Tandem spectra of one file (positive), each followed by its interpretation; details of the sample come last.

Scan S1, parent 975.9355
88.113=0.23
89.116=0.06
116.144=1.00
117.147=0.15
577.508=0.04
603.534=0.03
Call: Small ions: 116.144 C7H18N+, 88.113 C5H14N+. Retention time: 10.7 min.

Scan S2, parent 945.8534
441.365=0.02
442.369=0.01 = C29H48NO2+
575.501=0.04
576.503=0.02 = C36H66NO4+
578.515=0.02 = C36H68NO4+
602.524=0.02
603.507=0.02 = C37H67N2O4+
603.543=0.02
604.536=0.06
629.552=0.03 = C41H73O4+
631.554=0.03 = C40H73NO4+•
631.578=0.03 = C40H75N2O3+
632.554=0.02
633.583=0.02 = C41H77O4+
645.566=0.05 = C41H75NO4+•
645.585=0.03 = C42H77O4+
646.582=0.19
648.606=0.06
649.604=0.02
658.591=0.02 = C43H78O4+•
671.577=0.02
672.600=0.04
674.607=0.03 = C43H80NO4+
830.707=0.02
858.734=0.14
928.835=0.02 = C59H110NO6+
942.758=0.01
945.860=1.00 = C59H113N2O6+ precursor
Call: Ion formula probably C59H113N2O6+. This ion alone may not settle the call. (p = 0.79). Retention time: 10.9 min.

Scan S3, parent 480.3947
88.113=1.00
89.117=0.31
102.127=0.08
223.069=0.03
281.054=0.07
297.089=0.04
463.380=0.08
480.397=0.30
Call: Small ions: 102.127 C6H16N+, 88.113 C5H14N+. Retention time: 11.3 min.

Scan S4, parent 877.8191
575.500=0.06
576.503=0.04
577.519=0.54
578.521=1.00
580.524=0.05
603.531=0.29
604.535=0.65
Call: Ion formula probably C56H109O6+. This ion alone may not settle the call. Retention time: 11.3 min.

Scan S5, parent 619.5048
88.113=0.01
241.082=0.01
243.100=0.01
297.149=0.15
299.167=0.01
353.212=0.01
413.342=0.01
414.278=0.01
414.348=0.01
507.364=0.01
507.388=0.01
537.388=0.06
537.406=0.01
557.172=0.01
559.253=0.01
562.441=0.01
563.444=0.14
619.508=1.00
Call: Neutral losses: C4H8 to 563.444. Small ions: 88.113 C5H14N+. Retention time: 13.2 min.

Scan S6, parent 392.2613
71.088=0.03
149.024=1.00 = C8H5O3+
150.027=0.49
167.034=0.12 = C8H7O4+
168.037=0.06
271.940=0.04
280.162=0.05
Call: Ion formula probably C19H38NO7+. The call may need more than this one scan. (p = 0.60). Retention time: 13.3 min.

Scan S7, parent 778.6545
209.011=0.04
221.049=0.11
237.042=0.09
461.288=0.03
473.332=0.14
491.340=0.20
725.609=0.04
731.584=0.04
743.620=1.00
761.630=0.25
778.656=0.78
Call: Neutral losses: NH3 to 761.630, H2O + NH3 to 743.620. Retention time: 14.0 min.

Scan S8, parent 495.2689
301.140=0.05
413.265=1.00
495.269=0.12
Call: Formula candidates: C23H44O9P+ (score 0.14, explains 71%). Retention time: 14.7 min.

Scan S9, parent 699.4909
309.130=0.01
579.533=0.19 = C35H72NaO4+
601.515=0.28 = C37H70NaO4+
639.153=0.01
699.490=1.00 = C37H73NaO8P+ precursor
Call: A weak lead: PA 34:0, C37H73O8P, [M+Na]+. (p = 0.70). Retention time: 15.2 min.

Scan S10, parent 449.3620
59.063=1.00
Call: Ion formula probably C28H49O4+. Retention time: 15.6 min.

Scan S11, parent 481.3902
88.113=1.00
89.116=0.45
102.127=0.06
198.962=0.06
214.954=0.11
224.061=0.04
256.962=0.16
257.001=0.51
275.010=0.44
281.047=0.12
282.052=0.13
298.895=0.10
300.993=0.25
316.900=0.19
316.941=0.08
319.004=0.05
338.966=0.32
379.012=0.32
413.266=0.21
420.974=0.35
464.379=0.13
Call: Small ions: 102.127 C6H16N+, 88.113 C5H14N+. Retention time: 17.3 min.

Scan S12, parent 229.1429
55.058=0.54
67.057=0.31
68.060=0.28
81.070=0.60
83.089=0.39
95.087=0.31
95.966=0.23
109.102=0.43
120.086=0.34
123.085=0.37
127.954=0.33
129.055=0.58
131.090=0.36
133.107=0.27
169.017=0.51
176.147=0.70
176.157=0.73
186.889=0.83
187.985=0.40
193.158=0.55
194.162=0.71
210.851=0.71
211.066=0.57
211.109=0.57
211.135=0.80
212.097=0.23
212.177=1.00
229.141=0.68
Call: Ion formula probably C12H21O4+. Some main peaks are unassigned, so the spectrum may be mixed. Retention time: 18.3 min.

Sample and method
Organism: Homo sapiens
Material: plasma
Clinical group: metabolic syndrome
Time: visit 4
Data set: Metabolomics Workbench ST000663 - GNPS - Metabolic Syndrome Plasma Lipidomics
Keywords: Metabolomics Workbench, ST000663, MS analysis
